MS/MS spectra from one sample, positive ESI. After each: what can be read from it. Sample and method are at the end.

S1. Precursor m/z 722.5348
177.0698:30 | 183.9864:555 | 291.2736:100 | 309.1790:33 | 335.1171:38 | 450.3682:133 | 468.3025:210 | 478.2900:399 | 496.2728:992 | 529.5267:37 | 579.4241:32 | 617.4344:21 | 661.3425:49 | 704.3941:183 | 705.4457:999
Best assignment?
Tentative composition C38H77NO9P+. This scan alone may not settle the call. Much of the strong signal is not assigned to this ion. RT 787 s.

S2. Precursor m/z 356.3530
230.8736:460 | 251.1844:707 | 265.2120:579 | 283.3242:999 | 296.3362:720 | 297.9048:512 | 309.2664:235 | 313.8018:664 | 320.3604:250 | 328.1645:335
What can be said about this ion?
Likely formula C22H45NO2 ([M+H]+, ion C22H46NO2+). RT 784 s.

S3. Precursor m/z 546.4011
100.0281:58 | 112.8476:52 | 121.0651:286 = C8H9O+ | 133.0862:999 | 147.0814:131 = C10H11O+ | 155.0818:46 | 165.0910:378 = C10H13O2+ | 177.1124:277 | 207.0955:56 | 209.1191:134 | 218.0220:49 | 247.2066:368 = C17H27O+ | 273.2219:59 = C19H29O+ | 287.1589:49 | 291.2325:668 = C19H31O2+ | 303.1696:51 | 315.1831:52 | 316.9466:51 | 324.0591:53 | 403.2348:145 | 441.9884:56 | 500.7890:50 | 536.3529:55
Annotation?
[M+NH4]+ of C29H52O8; a weak lead is CCCCCCCCCc1ccc(OCCOCCOCCOCCOCCOCCOCCO)cc1 or something close to it. RT 775 s.
Possible structures for C29H52O8 [M+NH4]+ (probability): CCCCCCCCCc1ccc(OCCOCCOCCOCCOCCOCCOCCO)cc1 0.21 | CCCCCCC(C)(C)c1ccc(OCCOCCOCCOCCOCCOCCOCCO)cc1 0.17 | other 0.62

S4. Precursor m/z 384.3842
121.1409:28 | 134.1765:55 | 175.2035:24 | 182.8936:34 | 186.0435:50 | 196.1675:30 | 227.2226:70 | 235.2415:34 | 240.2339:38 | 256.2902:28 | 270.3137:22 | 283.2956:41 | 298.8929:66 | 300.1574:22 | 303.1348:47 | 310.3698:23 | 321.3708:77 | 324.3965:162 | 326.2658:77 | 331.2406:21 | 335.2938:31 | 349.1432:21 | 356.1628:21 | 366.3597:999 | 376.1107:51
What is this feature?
Tentative composition C24H50NO2+. Much of the strong signal is not assigned to this ion. RT 788 s.

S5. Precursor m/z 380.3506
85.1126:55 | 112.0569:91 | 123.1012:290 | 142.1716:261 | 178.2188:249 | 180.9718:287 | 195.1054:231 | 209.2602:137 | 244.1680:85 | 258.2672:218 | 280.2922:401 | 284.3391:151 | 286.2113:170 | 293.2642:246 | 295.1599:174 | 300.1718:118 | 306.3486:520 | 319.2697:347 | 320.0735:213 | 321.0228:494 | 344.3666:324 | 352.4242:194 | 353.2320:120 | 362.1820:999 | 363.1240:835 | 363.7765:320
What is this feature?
Tentative composition C22H47NNaO2+. This ion alone may not settle the call. Much of the strong signal is not assigned to this ion. RT 785 s.

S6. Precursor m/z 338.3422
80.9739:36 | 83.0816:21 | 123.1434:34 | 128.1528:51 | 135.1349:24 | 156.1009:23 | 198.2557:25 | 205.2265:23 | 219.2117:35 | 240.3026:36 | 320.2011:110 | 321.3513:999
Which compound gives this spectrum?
Tentative composition C22H44NO+. This ion alone may not settle the call. Much of the strong signal is not assigned to this ion. RT 791 s.

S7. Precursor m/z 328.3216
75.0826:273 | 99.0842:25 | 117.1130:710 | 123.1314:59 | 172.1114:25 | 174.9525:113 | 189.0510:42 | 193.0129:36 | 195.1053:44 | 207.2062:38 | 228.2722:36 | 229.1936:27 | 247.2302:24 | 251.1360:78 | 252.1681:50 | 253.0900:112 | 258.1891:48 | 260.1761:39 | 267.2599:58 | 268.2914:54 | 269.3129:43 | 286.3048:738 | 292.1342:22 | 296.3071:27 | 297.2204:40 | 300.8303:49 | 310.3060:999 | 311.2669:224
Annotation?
Tentative composition C20H42NO2+. Much of the strong signal is not assigned to this ion. RT 787 s.

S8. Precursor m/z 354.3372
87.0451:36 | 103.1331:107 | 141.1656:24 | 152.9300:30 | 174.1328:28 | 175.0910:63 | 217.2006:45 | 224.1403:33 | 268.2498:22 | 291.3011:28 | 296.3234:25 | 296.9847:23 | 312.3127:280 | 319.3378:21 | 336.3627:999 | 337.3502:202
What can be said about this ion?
Tentative composition C22H44NO2+. Much of the strong signal is not assigned to this ion. RT 790 s.

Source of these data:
Organism: Homo sapiens
MS platform: LTQ Orbitrap Velos
Study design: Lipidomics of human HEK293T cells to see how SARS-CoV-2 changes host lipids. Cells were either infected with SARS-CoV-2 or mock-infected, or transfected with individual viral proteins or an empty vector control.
Treatment: viral protein N plasmid
Strain: HEK293T
Time: 48 h
Material: cells
Data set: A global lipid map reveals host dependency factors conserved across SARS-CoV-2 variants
